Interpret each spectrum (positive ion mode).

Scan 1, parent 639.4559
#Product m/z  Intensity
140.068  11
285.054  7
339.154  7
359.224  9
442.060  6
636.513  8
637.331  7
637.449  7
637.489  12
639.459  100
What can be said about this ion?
Tentative composition C38H64NaO6+. A better scan would help confirm this. Elutes at 348 s.

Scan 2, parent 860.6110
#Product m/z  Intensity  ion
262.253  95  C18H32N+
263.256  30
280.261  17  C18H34NO+
500.482  14  C34H62NO+
501.483  14  C31H65O4+
518.496  100  C34H64NO2+
519.496  29
536.503  15  C34H66NO3+
842.601  38  C46H84NO12+ loss of H2O
843.598  25
What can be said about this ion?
Tentatively the lipid Hex2Cer 34:2;O2 (C46H85NO13, [M+H]+). Elutes at 348 s.

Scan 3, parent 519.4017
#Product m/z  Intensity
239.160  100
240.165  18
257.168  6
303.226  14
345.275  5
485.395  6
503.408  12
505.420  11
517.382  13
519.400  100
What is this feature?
Tentative composition C32H55O5+. A better scan would help confirm this. Some main peaks are unassigned, so the spectrum may be mixed. Elutes at 349 s.

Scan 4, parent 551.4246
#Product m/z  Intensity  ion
133.101  61  C10H13+
135.117  44  C10H15+
145.101  60  C11H13+
147.117  39  C11H15+
159.114  52
173.134  48
175.148  65  C13H19+
187.148  43  C14H19+
201.163  71  C15H21+
551.430  100
Identity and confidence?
Tentative composition C40H55O+. Likely class: Prenol lipids. Elutes at 350 s.
Possible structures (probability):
  Lutein, CC(C=CC=C(C)C=CC1=C(C)CC(O)CC1(C)C)=CC=CC=C(C)C=CC=C(C)C=CC1C(C)=CC(O)CC1(C)C as [M+H-H2O]+, p=0.30
  CC(C=CC=C(C)C=CC1=C(C)C=CCC1(C)C)=CC=CC=C(C)C=CC=C(C)C=CC1=C(C)C(O)CCC1(C)C as [M+H]+, p=0.04
  not listed, p=0.66

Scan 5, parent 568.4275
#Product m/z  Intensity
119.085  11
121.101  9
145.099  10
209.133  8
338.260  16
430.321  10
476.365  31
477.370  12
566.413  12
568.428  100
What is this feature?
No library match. Formula: undetermined. Fragments with one fitting formula: 121.101 C9H13+, 119.085 C9H11+. Elutes at 351 s.

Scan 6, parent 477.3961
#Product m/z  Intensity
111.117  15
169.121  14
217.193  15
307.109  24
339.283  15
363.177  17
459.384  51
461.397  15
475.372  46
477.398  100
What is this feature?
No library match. Formula: undetermined. Neutral losses: H2O to 459.384. Fragments with one fitting formula: 111.117 C8H15+. Elutes at 353 s.

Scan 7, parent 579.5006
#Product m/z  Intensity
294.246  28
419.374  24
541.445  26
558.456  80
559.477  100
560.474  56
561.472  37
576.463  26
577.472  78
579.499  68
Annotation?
Tentative composition C36H67O5+. A better scan would help confirm this. Some main peaks are unassigned, so the spectrum may be mixed. Elutes at 353 s.

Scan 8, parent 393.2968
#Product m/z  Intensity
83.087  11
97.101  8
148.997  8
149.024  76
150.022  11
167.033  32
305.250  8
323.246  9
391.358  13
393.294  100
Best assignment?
Tentative composition C22H42NaO4+. A better scan would help confirm this. Elutes at 354 s.

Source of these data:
Organism: Homo sapiens
Acquired on: maXis
Data set: DrugMetabolism
Tags: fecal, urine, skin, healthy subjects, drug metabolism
